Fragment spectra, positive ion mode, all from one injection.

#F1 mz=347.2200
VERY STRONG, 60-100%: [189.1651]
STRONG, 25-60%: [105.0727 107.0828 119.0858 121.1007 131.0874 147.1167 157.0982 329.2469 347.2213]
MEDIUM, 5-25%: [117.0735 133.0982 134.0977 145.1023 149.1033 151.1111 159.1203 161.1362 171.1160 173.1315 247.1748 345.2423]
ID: Likely formula C21H30O4 ([M+H]+, ion C21H31O4+). Some main peaks are unassigned, so the spectrum may be mixed. It comes off at 355 s.

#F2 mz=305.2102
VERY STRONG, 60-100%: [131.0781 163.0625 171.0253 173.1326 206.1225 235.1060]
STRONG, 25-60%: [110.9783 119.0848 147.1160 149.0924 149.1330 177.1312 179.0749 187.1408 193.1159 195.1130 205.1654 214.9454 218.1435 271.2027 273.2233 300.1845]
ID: Best ion formula, uncertain: C19H29O3+. It comes off at 408 s.

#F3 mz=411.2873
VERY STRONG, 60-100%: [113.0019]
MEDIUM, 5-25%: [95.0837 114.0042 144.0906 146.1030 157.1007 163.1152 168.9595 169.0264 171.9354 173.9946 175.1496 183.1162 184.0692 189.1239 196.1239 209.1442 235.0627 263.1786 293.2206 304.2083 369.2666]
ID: Likely formula C20H43O6P ([M+H]+, ion C20H44O6P+). Some main peaks are unassigned, so the spectrum may be mixed. It comes off at 419 s.

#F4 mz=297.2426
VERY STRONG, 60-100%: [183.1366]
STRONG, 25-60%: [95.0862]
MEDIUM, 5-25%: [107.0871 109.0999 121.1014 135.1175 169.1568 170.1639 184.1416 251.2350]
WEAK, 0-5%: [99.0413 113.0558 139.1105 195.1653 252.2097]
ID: Likely formula C18H32O3 ([M+H]+, ion C18H33O3+). Confidence 0.77. It comes off at 393 s.
Annotated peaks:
  183.1366 = C11H19O2+
  135.1175 = C10H15+
  121.1014 = C9H13+
  95.0862 = C7H11+

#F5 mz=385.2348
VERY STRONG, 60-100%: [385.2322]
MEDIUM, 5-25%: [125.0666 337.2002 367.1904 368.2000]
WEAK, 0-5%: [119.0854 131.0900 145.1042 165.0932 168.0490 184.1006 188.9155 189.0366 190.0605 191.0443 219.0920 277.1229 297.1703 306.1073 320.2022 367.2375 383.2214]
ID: Composition C22H34NaO4+; not identified further. Another ion of the same compound would help confirm this. It comes off at 383 s.

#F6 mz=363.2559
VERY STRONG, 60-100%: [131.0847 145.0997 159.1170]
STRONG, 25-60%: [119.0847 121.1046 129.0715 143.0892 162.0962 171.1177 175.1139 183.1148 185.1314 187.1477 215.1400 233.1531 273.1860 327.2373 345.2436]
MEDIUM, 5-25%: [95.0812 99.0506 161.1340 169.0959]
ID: Best ion formula, uncertain: C22H35O4+. Another ion of the same compound would help confirm this. Some main peaks are unassigned, so the spectrum may be mixed. It comes off at 375 s.

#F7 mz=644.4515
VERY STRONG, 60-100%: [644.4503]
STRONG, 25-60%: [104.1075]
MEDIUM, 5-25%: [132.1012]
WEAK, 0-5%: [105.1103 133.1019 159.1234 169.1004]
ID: [M+H]+ of C38H61NO7; probably CCC=CCC=CCC=CCC=CCC=CCC=CCC=CCCCCCC(=O)OCC(O)COC(OCC[N+](C)(C)C)C(=O)[O-] or a near isomer. Confidence 0.71. It comes off at 429 s.
Annotated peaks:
  644.4503 = precursor
  169.1004 = C13H13+
  132.1012 = C6H14NO2+
  104.1075 = C5H14NO+
Candidates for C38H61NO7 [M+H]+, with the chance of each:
  CCC=CCC=CCC=CCC=CCC=CCC=CCC=CCCCCCC(=O)OCC(O)COC(OCC[N+](C)(C)C)C(=O)[O-] (0.71)
  not listed (0.29)

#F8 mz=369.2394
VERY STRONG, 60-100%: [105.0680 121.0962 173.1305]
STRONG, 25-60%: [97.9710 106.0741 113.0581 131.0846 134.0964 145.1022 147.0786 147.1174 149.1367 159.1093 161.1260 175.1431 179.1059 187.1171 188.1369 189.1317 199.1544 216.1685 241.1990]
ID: By mass alone: 147.1174 C11H15+, 145.1022 C11H13+, 134.0964 C9H12N+, 121.0962 C4H13N2O2+. It comes off at 383 s.

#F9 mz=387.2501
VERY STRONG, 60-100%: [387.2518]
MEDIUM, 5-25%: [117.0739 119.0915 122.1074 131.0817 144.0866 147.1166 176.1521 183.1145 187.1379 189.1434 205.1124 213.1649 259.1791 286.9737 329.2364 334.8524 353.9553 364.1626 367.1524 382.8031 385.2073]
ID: Best ion formula, uncertain: C22H36NaO4+. A better scan would help confirm this. It comes off at 363 s.

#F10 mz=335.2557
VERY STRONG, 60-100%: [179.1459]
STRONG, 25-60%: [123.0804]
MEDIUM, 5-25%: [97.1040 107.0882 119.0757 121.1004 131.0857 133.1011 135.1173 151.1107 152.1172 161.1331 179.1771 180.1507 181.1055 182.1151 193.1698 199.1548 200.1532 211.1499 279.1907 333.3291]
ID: Best ion formula, uncertain: C21H35O3+. A better scan would help confirm this. Some main peaks are unassigned, so the spectrum may be mixed. It comes off at 421 s.

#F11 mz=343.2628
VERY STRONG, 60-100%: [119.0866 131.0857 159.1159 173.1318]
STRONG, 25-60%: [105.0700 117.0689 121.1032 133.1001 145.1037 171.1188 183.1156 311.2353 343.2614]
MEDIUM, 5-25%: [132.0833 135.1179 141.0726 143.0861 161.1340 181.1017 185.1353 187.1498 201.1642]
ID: Tentatively the lipid FA 22:6 methyl ester (C23H34O2, [M+H]+). Confidence 0.64. It comes off at 427 s.
Annotated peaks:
  343.2614 = precursor
  311.2353 = C22H31O+ (CH4O lost)
  201.1642 = C15H21+
  187.1498 = C14H19+
  183.1156 = C14H15+
  181.1017 = C14H13+
  173.1318 = C13H17+
  161.1340 = C12H17+
  159.1159 = C12H15+
  143.0861 = C11H11+
  135.1179 = C10H15+
  133.1001 = C10H13+
  131.0857 = C10H11+
  119.0866 = C9H11+
  117.0689 = C9H9+
  105.0700 = C8H9+

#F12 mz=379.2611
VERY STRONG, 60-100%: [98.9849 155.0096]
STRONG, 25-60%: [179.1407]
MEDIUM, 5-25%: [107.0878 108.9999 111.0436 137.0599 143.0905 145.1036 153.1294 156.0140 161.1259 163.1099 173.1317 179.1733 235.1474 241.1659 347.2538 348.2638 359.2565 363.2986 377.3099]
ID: Best ion formula, uncertain: C19H40O5P+. Confidence 0.58. It comes off at 429 s.
Annotated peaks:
  235.1474 = C11H24O3P+
  173.1317 = C13H17+
  155.0096 = C3H8O5P+
  137.0599 = C8H9O2+
  111.0436 = C6H7O2+
  98.9849 = H4O4P+
Candidates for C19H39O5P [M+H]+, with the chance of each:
  CCCCCCCCCCCCCCCCOCC1COP(=O)(O)O1 (0.10)
  not listed (0.90)

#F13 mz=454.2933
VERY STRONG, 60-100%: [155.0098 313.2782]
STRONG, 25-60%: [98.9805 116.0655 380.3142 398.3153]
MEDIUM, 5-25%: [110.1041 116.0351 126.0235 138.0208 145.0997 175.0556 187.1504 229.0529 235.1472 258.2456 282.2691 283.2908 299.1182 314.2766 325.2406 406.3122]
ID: Likely formula C21H44NO7P ([M+H]+, ion C21H45NO7P+). It comes off at 359 s.

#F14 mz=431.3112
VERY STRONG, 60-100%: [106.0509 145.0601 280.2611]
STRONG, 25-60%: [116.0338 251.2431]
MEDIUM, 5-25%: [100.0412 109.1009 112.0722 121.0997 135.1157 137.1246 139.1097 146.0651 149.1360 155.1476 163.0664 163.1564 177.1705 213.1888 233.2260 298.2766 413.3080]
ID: By mass alone: 163.1564 C6H19N4O+, 145.0601 C5H9N2O3+, 116.0338 C4H6NO3+. It comes off at 365 s.

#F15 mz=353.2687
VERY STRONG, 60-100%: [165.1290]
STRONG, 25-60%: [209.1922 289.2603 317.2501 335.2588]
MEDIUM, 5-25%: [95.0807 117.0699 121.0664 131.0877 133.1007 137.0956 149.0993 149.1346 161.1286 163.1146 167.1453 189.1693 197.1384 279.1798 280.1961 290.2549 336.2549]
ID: Composition C21H37O4+; not identified further. Some main peaks are unassigned, so the spectrum may be mixed. It comes off at 386 s.

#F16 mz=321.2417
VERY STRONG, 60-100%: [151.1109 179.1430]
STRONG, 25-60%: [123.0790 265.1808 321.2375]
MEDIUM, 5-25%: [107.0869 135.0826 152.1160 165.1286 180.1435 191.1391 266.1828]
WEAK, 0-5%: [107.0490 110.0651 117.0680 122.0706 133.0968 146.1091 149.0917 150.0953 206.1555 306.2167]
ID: Formula candidates: C20H33O3+ 0.93. Under C20H33O3+: fragments: 265.1808 C16H25O3+, 179.1430 C12H19O+, 165.1286 C11H17O+, 151.1109 C10H15O+, 107.0869 C8H11+. Precursor loses C4H8 to 265.1808. It comes off at 368 s.

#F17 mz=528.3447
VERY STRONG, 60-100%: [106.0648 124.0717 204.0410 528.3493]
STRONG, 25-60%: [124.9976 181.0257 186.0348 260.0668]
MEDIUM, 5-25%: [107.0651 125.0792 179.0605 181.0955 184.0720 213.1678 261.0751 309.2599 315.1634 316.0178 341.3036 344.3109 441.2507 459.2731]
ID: Likely formula C28H50NO6P ([M+H]+, ion C28H51NO6P+). Class: Glycerophospholipids. Confidence 0.75. It comes off at 408 s.
Annotated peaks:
  528.3493 = precursor
  341.3036 = C21H41O3+
  260.0668 = C10H15NO5P+
  204.0410 = C7H11NO4P+
  184.0720 = C5H15NO4P+
  181.0257 = C5H10O5P+
  106.0648 = C7H8N+
Candidates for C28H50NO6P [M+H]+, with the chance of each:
  CCCCCCCCCCCCCCCCCC1OCC(COP(=O)([O-])OCC[n+]2ccccc2)O1 (0.45)
  not listed (0.55)

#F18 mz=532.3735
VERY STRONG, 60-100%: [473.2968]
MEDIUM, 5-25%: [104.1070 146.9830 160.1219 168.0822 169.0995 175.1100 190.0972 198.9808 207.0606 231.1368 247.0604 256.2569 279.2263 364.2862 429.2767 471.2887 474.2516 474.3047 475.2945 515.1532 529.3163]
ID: Tentatively the lipid LPC O-18:0 (C26H56NO6P, [M+Na]+). Confidence 0.54. It comes off at 405 s.
Annotated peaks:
  473.2968 = C23H47NaO6P+ (C3H9N lost)
  429.2767 = C21H43NaO5P+
  104.1070 = C5H14NO+

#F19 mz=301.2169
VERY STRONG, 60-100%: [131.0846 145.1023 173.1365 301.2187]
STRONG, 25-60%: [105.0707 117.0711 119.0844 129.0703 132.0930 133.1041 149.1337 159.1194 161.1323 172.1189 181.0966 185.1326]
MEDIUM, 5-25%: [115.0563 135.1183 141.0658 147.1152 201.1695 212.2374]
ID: Composition C20H29O2+; not identified further. It comes off at 359 s.

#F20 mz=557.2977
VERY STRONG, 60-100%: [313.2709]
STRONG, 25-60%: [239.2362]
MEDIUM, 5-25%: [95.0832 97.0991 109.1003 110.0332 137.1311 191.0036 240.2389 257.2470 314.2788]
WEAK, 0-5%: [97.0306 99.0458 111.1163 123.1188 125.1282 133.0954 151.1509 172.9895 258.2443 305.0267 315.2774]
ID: Best ion formula, uncertain: C25H49O11S+. A better scan would help confirm this. It comes off at 359 s.

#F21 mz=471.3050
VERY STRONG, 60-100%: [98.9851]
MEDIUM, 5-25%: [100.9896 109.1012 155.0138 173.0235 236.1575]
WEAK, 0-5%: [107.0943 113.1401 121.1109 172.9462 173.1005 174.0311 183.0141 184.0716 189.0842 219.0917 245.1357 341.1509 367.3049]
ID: Tentatively the lipid LPG O-16:0 (C22H47O8P, [M+H]+). A better scan would help confirm this. Confidence 0.57. It comes off at 378 s.
Annotated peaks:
  109.1012 = C8H13+
  98.9851 = H4O4P+

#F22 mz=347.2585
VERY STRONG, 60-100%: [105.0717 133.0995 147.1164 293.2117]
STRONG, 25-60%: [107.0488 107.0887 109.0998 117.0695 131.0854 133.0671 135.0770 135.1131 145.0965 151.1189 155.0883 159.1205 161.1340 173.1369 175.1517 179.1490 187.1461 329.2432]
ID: Best ion formula, uncertain: C22H35O3+. Some main peaks are unassigned, so the spectrum may be mixed. It comes off at 404 s.

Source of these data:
Species: Oculina patagonica
Mass spectrometer: maXis
Material: coral tissue
Treatment: uninfected control
Setting: 20 °C
Method: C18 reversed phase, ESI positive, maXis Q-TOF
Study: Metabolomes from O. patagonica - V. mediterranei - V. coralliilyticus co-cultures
Keywords: Coral, vibrio, Coral bleaching
